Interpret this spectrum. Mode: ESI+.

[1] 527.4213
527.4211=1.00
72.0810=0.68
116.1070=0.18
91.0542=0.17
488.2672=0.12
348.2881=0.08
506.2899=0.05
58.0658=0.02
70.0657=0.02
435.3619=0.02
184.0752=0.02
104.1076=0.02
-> Small ions: 91.0542 C7H7+, 72.0810 C4H10N+. Possible markers: 91.0542 (benzyl or tropylium). Tentative formulas, best first: C33H55N2O3+ (72% of fragment height). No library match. It comes off at 4.3 min.

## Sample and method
Species: Homo sapiens
Acquired on: Q Exactive
Preparation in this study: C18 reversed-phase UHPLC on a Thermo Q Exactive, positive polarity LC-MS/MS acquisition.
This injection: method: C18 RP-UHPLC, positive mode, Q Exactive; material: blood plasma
Dataset: ONR HumanStudy
Tags: Sleep
Accession: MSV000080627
